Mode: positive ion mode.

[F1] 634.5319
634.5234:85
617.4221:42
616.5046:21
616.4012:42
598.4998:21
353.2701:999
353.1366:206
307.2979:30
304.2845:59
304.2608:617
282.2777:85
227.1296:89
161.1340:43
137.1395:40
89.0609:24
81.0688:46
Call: Tentative composition C37H73NNaO5+. Another ion of the same compound would help confirm this. Confidence 0.63. Eluted at 8.8 min.
Peak formulas, by exact mass: 304.2845 = C17H38NO3+; 282.2777 = C18H36NO+; 227.1296 = C12H19O4+; 161.1340 = C12H17+

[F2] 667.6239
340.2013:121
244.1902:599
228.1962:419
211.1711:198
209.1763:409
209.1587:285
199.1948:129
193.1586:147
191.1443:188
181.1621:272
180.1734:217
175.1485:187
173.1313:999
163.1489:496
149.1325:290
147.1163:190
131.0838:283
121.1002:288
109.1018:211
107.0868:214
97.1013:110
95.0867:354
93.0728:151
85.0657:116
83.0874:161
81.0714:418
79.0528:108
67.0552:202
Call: Fragments with one fitting formula: 163.1489 C12H19+, 109.1018 C8H13+, 107.0868 C8H11+, 97.1013 C7H13+, 95.0867 C7H11+, 81.0714 C6H9+, 67.0552 C5H7+. No confident formula. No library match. Eluted at 8.8 min.

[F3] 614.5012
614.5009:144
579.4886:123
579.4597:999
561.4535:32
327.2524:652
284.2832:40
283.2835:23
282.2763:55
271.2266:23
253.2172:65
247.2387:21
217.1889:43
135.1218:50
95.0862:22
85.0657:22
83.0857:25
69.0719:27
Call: Likely formula C35H64O7 ([M+NH4]+, ion C35H68NO7+). Likely class: Glycerolipids. Confidence 0.89. Eluted at 8.9 min.
Peak formulas, by exact mass: 614.5009 = C35H68NO7+ (precursor); 579.4597 = C35H63O6+ (loss of H2O + NH3); 327.2524 = C19H35O4+; 253.2172 = C16H29O2+

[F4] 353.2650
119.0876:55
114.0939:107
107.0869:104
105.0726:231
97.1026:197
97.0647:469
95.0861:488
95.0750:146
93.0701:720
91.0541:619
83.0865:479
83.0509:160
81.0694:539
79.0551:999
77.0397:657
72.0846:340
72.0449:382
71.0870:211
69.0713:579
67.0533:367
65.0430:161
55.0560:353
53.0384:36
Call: Fragments with one fitting formula: 107.0869 C8H11+, 97.1026 C7H13+, 95.0861 C7H11+, 93.0701 C7H9+, 83.0865 C6H11+, 83.0509 C5H7O+, 79.0551 C6H7+, 72.0449 C3H6NO+, 71.0870 C5H11+, 69.0713 C5H9+, 55.0560 C4H7+. No confident formula. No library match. Eluted at 8.9 min.

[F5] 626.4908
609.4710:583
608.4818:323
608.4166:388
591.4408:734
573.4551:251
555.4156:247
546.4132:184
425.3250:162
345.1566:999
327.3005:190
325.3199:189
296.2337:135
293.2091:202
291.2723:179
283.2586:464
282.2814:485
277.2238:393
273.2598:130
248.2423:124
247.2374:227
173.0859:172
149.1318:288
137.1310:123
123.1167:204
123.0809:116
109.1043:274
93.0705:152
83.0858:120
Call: Neutral losses: H2O to 608.4818. Fragments with one fitting formula: 93.0705 C7H9+, 83.0858 C6H11+. No confident formula. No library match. Eluted at 8.9 min.

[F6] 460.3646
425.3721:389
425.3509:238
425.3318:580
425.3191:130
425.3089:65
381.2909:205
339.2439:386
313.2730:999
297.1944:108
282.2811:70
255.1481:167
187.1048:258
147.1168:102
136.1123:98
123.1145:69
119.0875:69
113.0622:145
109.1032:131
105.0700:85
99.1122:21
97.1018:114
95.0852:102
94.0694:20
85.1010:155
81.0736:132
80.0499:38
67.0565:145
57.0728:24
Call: Fragments with one fitting formula: 97.1018 C7H13+, 85.1010 C6H13+. No confident formula. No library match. Eluted at 9.0 min.

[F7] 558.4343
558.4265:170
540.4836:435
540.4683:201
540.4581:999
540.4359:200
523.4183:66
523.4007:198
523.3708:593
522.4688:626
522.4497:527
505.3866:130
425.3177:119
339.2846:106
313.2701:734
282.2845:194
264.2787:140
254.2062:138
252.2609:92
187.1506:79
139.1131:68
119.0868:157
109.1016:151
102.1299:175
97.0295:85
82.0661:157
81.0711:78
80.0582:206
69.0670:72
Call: Neutral losses: H2O + NH3 to 523.4007. Fragments with one fitting formula: 109.1016 C8H13+, 82.0661 C5H8N+, 81.0711 C6H9+. No confident formula. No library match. Eluted at 9.0 min.

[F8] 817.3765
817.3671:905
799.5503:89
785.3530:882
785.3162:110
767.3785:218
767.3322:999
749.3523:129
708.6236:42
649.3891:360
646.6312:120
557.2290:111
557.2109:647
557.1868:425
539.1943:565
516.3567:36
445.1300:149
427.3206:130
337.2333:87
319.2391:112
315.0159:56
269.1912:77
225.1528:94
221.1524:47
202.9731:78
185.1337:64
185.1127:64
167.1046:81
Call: Tentative composition C41H63Cl2O12+. Another ion of the same compound would help confirm this. Confidence 0.52. Eluted at 9.3 min.
Peak formulas, by exact mass: 817.3671 = C41H63Cl2O12+ (precursor); 767.3785 = C40H60ClO12+ (loss of CH3Cl); 767.3322 = C40H57Cl2O10+ (loss of CH6O2); 557.2290 = C25H43Cl2O9+; 557.1868 = C24H39Cl2O10+; 427.3206 = C28H43O3+; 269.1912 = C19H25O+; 221.1524 = C14H21O2+; 202.9731 = C7H4ClO5+; 185.1337 = C14H17+

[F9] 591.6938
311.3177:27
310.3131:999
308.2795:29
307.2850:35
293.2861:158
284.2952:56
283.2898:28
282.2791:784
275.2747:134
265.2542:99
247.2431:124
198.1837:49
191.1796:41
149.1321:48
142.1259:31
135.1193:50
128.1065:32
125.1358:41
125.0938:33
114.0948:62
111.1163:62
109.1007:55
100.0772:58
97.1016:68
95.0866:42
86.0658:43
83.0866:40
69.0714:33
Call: Fragments with one fitting formula: 111.1163 C8H15+, 100.0772 C5H10NO+, 97.1016 C7H13+. No confident formula. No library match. Eluted at 9.3 min.

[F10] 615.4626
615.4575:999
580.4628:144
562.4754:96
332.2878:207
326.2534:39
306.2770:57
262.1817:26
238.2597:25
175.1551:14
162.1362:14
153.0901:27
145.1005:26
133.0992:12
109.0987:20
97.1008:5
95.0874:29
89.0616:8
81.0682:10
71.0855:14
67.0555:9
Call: Tentative composition C36H64NaO6+. Another ion of the same compound would help confirm this. Eluted at 9.4 min.

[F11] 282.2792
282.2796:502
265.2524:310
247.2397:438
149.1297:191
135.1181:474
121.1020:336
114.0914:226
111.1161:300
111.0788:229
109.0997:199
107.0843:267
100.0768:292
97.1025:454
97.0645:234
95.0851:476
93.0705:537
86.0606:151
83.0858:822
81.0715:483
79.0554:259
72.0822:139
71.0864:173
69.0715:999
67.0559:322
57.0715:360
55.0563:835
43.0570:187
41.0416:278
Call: A weak lead: FA 18:1 amide, C18H35NO, [M+H]+. Confidence 0.52. Eluted at 9.5 min.
Peak formulas, by exact mass: 282.2796 = C18H36NO+ (precursor); 265.2524 = C18H33O+ (loss of NH3); 247.2397 = C18H31+ (loss of H2O + NH3); 135.1181 = C10H15+ (loss of C8H21NO); 121.1020 = C9H13+ (loss of C9H23NO); 114.0914 = C6H12NO+ (loss of C12H24); 111.1161 = C8H15+ (loss of C10H21NO); 109.0997 = C8H13+ (loss of C10H23NO); 107.0843 = C8H11+ (loss of C10H25NO); 100.0768 = C5H10NO+ (loss of C13H26); 97.1025 = C7H13+ (loss of C11H23NO); 97.0645 = C6H9O+ (loss of C12H27N); 95.0851 = C7H11+ (loss of C11H25NO); 93.0705 = C7H9+ (loss of C11H27NO); 86.0606 = C4H8NO+ (loss of C14H28); 83.0858 = C6H11+ (loss of C12H25NO); 81.0715 = C6H9+; 79.0554 = C6H7+; 72.0822 = C4H10N+; 71.0864 = C5H11+; 69.0715 = C5H9+; 67.0559 = C5H7+; 57.0715 = C4H9+

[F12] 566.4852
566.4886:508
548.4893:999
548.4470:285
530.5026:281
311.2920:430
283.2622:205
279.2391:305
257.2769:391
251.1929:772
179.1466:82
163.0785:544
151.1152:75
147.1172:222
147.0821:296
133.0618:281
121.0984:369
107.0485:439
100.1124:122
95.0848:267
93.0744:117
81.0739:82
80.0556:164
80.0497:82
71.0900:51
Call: Fragments with one fitting formula: 147.1172 C11H15+, 100.1124 C6H14N+. No confident formula. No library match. Eluted at 9.6 min.

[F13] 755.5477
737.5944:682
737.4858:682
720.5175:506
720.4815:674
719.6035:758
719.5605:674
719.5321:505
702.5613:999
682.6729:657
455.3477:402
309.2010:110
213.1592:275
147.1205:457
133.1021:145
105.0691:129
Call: Neutral losses: 2 H2O to 719.5321. Fragments with one fitting formula: 133.1021 C10H13+. No confident formula. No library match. Eluted at 9.6 min.

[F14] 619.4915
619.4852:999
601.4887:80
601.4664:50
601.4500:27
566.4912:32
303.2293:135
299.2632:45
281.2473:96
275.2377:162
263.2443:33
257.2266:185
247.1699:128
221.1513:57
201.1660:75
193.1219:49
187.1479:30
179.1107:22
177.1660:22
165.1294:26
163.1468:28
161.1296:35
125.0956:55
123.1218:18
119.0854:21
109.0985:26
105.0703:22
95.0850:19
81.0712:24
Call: Fragments with one fitting formula: 105.0703 C8H9+, 81.0712 C6H9+. No confident formula. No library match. Eluted at 9.7 min.

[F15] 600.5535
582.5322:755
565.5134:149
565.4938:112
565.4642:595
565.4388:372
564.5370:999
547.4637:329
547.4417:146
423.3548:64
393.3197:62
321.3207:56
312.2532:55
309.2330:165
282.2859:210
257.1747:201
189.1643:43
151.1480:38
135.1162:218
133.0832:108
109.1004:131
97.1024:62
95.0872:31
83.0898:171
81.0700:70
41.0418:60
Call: Neutral losses: H2O + NH3 to 565.5134, 2 H2O to 564.5370. Fragments with one fitting formula: 97.1024 C7H13+. No confident formula. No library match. Eluted at 9.7 min.

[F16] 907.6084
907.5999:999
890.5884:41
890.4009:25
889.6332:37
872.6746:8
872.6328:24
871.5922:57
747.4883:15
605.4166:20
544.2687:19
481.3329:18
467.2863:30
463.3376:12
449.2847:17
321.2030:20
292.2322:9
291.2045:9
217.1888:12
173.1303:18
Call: Neutral losses: NH3 to 890.5884, 2 H2O to 871.5922. No confident formula. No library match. Eluted at 9.7 min.

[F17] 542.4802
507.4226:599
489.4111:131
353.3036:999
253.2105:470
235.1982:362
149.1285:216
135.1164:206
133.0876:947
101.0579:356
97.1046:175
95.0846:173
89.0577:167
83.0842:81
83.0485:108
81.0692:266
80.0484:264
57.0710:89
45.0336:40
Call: Ion formula C32H64NO5+; adduct and structure open. A better scan would help confirm this. Confidence 0.94. Eluted at 9.7 min.
Peak formulas, by exact mass: 353.3036 = C22H41O3+ (loss of C10H23NO2); 135.1164 = C10H15+; 95.0846 = C7H11+; 83.0842 = C6H11+; 83.0485 = C5H7O+; 81.0692 = C6H9+; 57.0710 = C4H9+

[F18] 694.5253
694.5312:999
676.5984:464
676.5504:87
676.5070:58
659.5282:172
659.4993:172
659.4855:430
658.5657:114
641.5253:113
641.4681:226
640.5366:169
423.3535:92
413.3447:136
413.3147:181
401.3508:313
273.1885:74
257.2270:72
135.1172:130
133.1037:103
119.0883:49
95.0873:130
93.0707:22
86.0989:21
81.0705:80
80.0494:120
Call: Neutral losses: H2O + NH3 to 659.4855. Fragments with one fitting formula: 135.1172 C10H15+, 95.0873 C7H11+, 81.0705 C6H9+. No confident formula. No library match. Eluted at 9.7 min.

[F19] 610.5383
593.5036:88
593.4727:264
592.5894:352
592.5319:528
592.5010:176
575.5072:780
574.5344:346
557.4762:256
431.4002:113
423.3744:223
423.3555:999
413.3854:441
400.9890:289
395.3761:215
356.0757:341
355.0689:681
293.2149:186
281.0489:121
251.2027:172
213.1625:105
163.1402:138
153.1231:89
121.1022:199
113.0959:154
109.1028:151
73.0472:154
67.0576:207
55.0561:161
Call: Neutral losses: H2O to 592.5319. Fragments with one fitting formula: 121.1022 C9H13+, 109.1028 C8H13+. No confident formula. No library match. Eluted at 9.7 min.

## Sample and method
Source given for the study: unidentified soil organisms
Acquired on: TripleTOF 5600
Method: positive mode, TripleTOF 5600
Material: soil
Dataset: Nitrogen deposition soil samples
Accession: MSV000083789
